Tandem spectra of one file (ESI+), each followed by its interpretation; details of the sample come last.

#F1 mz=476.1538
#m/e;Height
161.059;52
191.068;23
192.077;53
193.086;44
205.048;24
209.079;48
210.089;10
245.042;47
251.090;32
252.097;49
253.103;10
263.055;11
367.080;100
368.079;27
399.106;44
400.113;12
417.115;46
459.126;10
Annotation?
[M+NH4]+ of C23H22O10; a weak lead is COc1cc(C2Oc3c(OC)cc4ccc(=O)oc4c3OC2COC(C)=O)cc(OC)c1O or something close to it. Estimated probability 0.52. Eluted at 939 s.
Possible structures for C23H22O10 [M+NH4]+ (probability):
32% COc1cc(C2Oc3c(OC)cc4ccc(=O)oc4c3OC2COC(C)=O)cc(OC)c1O
68% something else

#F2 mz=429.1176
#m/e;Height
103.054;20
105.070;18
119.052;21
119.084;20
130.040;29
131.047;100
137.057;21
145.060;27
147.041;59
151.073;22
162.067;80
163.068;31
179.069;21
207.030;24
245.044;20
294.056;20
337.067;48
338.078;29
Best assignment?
[M+H]+ of C22H20O9; a weak lead is Durantin A, COc1cc(C2Oc3c(OC)cc4ccc(=O)oc4c3OC2COC(C)=O)ccc1O or something close to it. Likely class: Coumarinolignans. Estimated probability 0.52. Eluted at 955 s.
Possible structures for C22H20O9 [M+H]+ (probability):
26% Durantin A, COc1cc(C2Oc3c(OC)cc4ccc(=O)oc4c3OC2COC(C)=O)ccc1O
16% Hyosgerin, COc1cc(C2Oc3c(c(OC)cc4ccc(=O)oc34)OC2COC(C)=O)ccc1O
58% something else

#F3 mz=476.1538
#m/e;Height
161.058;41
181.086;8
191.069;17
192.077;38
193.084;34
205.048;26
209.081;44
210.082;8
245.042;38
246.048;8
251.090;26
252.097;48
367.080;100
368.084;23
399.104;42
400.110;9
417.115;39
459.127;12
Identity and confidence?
Precursor loses NH3 to 459.127. [M+NH4]+ of C23H22O10; a weak lead is COc1cc(C2Oc3c(OC)cc4ccc(=O)oc4c3OC2COC(C)=O)cc(OC)c1O or something close to it. Estimated probability 0.52. Eluted at 936 s.
Possible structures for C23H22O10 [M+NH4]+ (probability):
32% COc1cc(C2Oc3c(OC)cc4ccc(=O)oc4c3OC2COC(C)=O)cc(OC)c1O
68% something else

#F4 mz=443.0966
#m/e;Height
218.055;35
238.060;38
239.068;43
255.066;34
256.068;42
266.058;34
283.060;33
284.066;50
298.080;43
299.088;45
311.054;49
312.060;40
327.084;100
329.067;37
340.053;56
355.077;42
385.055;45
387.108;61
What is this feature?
Precursor loses C5H8O4 to 311.054. [M+H]+ of C22H18O10; a weak lead is COc1cc2cc(-c3cc4cc(OC)c(O)c(OC)c4oc3=O)c(=O)oc2c(OC)c1O or something close to it. Estimated probability 0.51. Eluted at 951 s.
Possible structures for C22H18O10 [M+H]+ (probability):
14% COc1cc2cc(-c3cc4cc(OC)c(O)c(OC)c4oc3=O)c(=O)oc2c(OC)c1O
86% something else

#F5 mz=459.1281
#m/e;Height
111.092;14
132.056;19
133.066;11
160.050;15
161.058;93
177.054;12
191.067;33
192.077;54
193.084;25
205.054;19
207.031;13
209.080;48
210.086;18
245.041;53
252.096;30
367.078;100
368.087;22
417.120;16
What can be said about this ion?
Precursor loses C2H2O to 417.120. [M+H]+ of C23H22O10; a weak lead is COc1cc(C2Oc3c(OC)cc4ccc(=O)oc4c3OC2COC(C)=O)cc(OC)c1O or something close to it. Estimated probability 0.52. Eluted at 935 s.
Possible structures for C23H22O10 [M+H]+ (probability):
35% COc1cc(C2Oc3c(OC)cc4ccc(=O)oc4c3OC2COC(C)=O)cc(OC)c1O
4% COc1cc(C2Oc3c(c(OC)cc4ccc(=O)oc34)OC2COC(C)=O)cc(OC)c1O (in silico)
61% something else

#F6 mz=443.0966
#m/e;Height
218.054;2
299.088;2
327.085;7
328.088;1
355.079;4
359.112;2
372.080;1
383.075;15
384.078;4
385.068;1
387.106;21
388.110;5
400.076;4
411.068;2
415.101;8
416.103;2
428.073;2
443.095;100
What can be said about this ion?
Precursor loses CO to 415.101, C2H4O2 to 383.075. [M+H]+ of C22H18O10; a weak lead is COc1cc2cc(-c3cc4cc(OC)c(O)c(OC)c4oc3=O)c(=O)oc2c(OC)c1O or something close to it. Estimated probability 0.52. Eluted at 956 s.
Possible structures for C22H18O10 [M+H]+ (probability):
41% COc1cc2cc(-c3cc4cc(OC)c(O)c(OC)c4oc3=O)c(=O)oc2c(OC)c1O
59% something else

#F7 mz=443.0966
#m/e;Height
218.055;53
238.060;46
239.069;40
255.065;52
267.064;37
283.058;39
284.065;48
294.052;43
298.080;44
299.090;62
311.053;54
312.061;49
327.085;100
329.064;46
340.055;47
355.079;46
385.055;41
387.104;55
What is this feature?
Precursor loses C5H8O4 to 311.053, C6H8O6 to 267.064. [M+H]+ of C22H18O10; a weak lead is COc1cc2cc(-c3cc4cc(OC)c(O)c(OC)c4oc3=O)c(=O)oc2c(OC)c1O or something close to it. Estimated probability 0.51. Eluted at 954 s.
Possible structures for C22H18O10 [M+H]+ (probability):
14% COc1cc2cc(-c3cc4cc(OC)c(O)c(OC)c4oc3=O)c(=O)oc2c(OC)c1O
86% something else

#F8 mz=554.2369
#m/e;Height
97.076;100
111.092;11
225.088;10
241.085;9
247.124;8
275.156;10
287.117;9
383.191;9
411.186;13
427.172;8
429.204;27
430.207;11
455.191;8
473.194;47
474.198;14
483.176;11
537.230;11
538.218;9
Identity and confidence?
Ion formula probably C30H36NO9+. A better scan would help confirm this. Much of the strong signal is not assigned to this ion. Eluted at 933 s.

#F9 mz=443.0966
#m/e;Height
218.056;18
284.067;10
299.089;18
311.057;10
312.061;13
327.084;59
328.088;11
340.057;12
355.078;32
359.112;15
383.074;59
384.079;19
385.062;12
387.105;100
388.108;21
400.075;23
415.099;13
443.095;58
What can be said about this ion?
Precursor loses CO to 415.099, C2H4O2 to 383.074. [M+H]+ of C22H18O10; a weak lead is COc1cc2cc(-c3cc4cc(OC)c(O)c(OC)c4oc3=O)c(=O)oc2c(OC)c1O or something close to it. Estimated probability 0.52. Eluted at 956 s.
Possible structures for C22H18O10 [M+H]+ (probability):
41% COc1cc2cc(-c3cc4cc(OC)c(O)c(OC)c4oc3=O)c(=O)oc2c(OC)c1O
59% something else

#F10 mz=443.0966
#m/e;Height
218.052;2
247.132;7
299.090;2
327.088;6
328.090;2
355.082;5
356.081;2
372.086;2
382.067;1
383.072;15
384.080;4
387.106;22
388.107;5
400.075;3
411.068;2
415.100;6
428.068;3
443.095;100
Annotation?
Precursor loses CO to 415.100. [M+H]+ of C22H18O10; a weak lead is COc1cc2cc(-c3cc4cc(OC)c(O)c(OC)c4oc3=O)c(=O)oc2c(OC)c1O or something close to it. Estimated probability 0.51. Eluted at 951 s.
Possible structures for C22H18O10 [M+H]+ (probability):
41% COc1cc2cc(-c3cc4cc(OC)c(O)c(OC)c4oc3=O)c(=O)oc2c(OC)c1O
59% something else

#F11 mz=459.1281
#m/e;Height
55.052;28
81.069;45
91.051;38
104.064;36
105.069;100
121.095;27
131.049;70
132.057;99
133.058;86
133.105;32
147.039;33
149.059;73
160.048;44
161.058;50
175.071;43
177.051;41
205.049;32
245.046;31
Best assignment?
Ion formula probably C23H23O10+. A better scan would help confirm this. Much of the strong signal is not assigned to this ion. Eluted at 940 s.

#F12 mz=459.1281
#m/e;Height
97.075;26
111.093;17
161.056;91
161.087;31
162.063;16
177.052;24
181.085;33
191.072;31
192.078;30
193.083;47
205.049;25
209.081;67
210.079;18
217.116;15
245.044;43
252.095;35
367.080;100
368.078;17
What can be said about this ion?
Ion formula probably C23H23O10+. This ion alone may not settle the call. Much of the strong signal is not assigned to this ion. Eluted at 940 s.

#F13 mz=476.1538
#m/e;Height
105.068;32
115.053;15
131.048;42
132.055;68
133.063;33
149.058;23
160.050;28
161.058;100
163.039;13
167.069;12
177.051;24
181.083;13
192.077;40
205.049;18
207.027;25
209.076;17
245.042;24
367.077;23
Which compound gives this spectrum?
[M+NH4]+ of C23H22O10; a weak lead is COc1cc(C2Oc3c(OC)cc4ccc(=O)oc4c3OC2COC(C)=O)cc(OC)c1O or something close to it. A better scan would help confirm this. Estimated probability 0.51. Eluted at 937 s.
Possible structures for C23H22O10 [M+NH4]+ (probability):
28% COc1cc(C2Oc3c(OC)cc4ccc(=O)oc4c3OC2COC(C)=O)cc(OC)c1O
72% something else

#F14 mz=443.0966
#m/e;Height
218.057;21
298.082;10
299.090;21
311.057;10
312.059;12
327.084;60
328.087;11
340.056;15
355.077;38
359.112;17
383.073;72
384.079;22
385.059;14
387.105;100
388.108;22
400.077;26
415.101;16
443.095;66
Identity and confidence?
Precursor loses CO to 415.101, C2H4O2 to 383.073, C5H8O4 to 311.057. [M+H]+ of C22H18O10; a weak lead is COc1cc2cc(-c3cc4cc(OC)c(O)c(OC)c4oc3=O)c(=O)oc2c(OC)c1O or something close to it. Estimated probability 0.52. Eluted at 954 s.
Possible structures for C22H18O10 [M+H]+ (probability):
41% COc1cc2cc(-c3cc4cc(OC)c(O)c(OC)c4oc3=O)c(=O)oc2c(OC)c1O
59% something else

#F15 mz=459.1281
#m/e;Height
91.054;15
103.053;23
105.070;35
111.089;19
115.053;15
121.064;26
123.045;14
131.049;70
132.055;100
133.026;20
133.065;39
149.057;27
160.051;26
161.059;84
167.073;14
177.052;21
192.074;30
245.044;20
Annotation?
[M+H]+ of C23H22O10; a weak lead is COc1cc(C2Oc3c(OC)cc4ccc(=O)oc4c3OC2COC(C)=O)cc(OC)c1O or something close to it. A better scan would help confirm this. Estimated probability 0.51. Eluted at 936 s.
Possible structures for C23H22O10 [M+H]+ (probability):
31% COc1cc(C2Oc3c(OC)cc4ccc(=O)oc4c3OC2COC(C)=O)cc(OC)c1O
3% COc1cc(C2Oc3c(c(OC)cc4ccc(=O)oc34)OC2COC(C)=O)cc(OC)c1O (in silico)
66% something else

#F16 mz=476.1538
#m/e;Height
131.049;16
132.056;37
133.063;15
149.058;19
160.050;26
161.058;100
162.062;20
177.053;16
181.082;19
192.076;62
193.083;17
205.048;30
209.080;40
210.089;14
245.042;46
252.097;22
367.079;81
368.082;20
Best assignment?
Composition C23H26NO10+; not identified further. Estimated probability 1.00. Eluted at 932 s.

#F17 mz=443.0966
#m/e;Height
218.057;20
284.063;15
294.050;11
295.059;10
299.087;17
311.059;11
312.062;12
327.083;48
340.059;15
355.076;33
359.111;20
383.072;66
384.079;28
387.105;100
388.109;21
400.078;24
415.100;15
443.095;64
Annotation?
Precursor loses CO to 415.100. [M+H]+ of C22H18O10; a weak lead is COc1cc2cc(-c3cc4cc(OC)c(O)c(OC)c4oc3=O)c(=O)oc2c(OC)c1O or something close to it. Estimated probability 0.52. Eluted at 951 s.
Possible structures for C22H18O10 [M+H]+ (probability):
41% COc1cc2cc(-c3cc4cc(OC)c(O)c(OC)c4oc3=O)c(=O)oc2c(OC)c1O
59% something else

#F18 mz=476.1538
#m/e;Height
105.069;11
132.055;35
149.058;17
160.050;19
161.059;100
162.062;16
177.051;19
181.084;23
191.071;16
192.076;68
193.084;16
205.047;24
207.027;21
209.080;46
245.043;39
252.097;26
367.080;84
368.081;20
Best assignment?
[M+NH4]+ of C23H22O10; a weak lead is COc1cc(C2Oc3c(OC)cc4ccc(=O)oc4c3OC2COC(C)=O)cc(OC)c1O or something close to it. Estimated probability 0.52. Eluted at 936 s.
Possible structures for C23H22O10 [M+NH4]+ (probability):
32% COc1cc(C2Oc3c(OC)cc4ccc(=O)oc4c3OC2COC(C)=O)cc(OC)c1O
68% something else

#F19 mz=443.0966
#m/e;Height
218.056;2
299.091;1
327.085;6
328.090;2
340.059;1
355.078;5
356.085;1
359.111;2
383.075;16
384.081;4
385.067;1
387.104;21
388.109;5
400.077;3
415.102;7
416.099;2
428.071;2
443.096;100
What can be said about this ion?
Precursor loses CO to 415.102, C2H4O2 to 383.075. [M+H]+ of C22H18O10; a weak lead is COc1cc2cc(-c3cc4cc(OC)c(O)c(OC)c4oc3=O)c(=O)oc2c(OC)c1O or something close to it. Estimated probability 0.52. Eluted at 953 s.
Possible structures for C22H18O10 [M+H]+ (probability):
41% COc1cc2cc(-c3cc4cc(OC)c(O)c(OC)c4oc3=O)c(=O)oc2c(OC)c1O
59% something else

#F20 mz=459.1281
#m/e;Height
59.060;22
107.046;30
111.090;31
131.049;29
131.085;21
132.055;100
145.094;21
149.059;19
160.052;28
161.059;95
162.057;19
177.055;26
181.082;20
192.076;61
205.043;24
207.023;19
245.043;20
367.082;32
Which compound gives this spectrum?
Ion formula probably C23H23O10+. A better scan would help confirm this. Much of the strong signal is not assigned to this ion. Eluted at 940 s.

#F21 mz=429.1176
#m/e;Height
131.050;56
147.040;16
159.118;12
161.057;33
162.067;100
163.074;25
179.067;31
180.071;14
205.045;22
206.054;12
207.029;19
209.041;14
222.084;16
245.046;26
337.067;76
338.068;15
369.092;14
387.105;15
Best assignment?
Precursor loses C2H2O to 387.105. Ion formula probably C22H21O9+. A better scan would help confirm this. Eluted at 954 s.

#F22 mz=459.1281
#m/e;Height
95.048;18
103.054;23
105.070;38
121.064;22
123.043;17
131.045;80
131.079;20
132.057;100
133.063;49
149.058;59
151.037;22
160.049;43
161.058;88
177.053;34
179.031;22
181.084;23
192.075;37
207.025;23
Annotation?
[M+H]+ of C23H22O10; a weak lead is COc1cc(C2Oc3c(OC)cc4ccc(=O)oc4c3OC2COC(C)=O)cc(OC)c1O or something close to it. A better scan would help confirm this. Estimated probability 0.51. Eluted at 932 s.
Possible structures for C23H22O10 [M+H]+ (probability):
31% COc1cc(C2Oc3c(OC)cc4ccc(=O)oc4c3OC2COC(C)=O)cc(OC)c1O
3% COc1cc(C2Oc3c(c(OC)cc4ccc(=O)oc34)OC2COC(C)=O)cc(OC)c1O (in silico)
66% something else

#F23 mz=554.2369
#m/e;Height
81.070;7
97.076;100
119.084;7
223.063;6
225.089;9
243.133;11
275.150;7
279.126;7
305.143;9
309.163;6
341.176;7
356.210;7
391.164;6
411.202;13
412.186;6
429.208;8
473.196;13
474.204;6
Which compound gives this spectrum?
Ion formula probably C30H36NO9+. A better scan would help confirm this. Much of the strong signal is not assigned to this ion. Eluted at 933 s.

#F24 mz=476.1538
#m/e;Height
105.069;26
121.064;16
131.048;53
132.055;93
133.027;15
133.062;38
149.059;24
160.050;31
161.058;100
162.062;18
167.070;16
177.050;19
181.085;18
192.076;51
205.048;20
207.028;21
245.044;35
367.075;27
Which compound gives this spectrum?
[M+NH4]+ of C23H22O10; a weak lead is COc1cc(C2Oc3c(OC)cc4ccc(=O)oc4c3OC2COC(C)=O)cc(OC)c1O or something close to it. A better scan would help confirm this. Estimated probability 0.51. Eluted at 933 s.
Possible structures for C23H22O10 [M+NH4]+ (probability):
28% COc1cc(C2Oc3c(OC)cc4ccc(=O)oc4c3OC2COC(C)=O)cc(OC)c1O
72% something else

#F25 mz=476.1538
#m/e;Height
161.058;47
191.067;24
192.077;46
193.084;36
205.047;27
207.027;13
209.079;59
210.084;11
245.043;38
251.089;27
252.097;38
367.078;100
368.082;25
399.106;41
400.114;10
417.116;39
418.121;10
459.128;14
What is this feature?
Precursor loses NH3 to 459.128. [M+NH4]+ of C23H22O10; a weak lead is COc1cc(C2Oc3c(OC)cc4ccc(=O)oc4c3OC2COC(C)=O)cc(OC)c1O or something close to it. Estimated probability 0.52. Eluted at 932 s.
Possible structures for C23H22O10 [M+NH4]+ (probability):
32% COc1cc(C2Oc3c(OC)cc4ccc(=O)oc4c3OC2COC(C)=O)cc(OC)c1O
68% something else

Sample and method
Organism or sample type: Sarcandra hainanensis
Instrument: 6520B Q-TOF LC/MS
Preparation in this study: Plant extract analysed by UPLC-MS/MS on an Agilent 6520B Q-TOF in positive mode, with separate acquisitions for precursor ranges 200-400, 400-600 and 600-1000.
Material: plant extract
Dataset: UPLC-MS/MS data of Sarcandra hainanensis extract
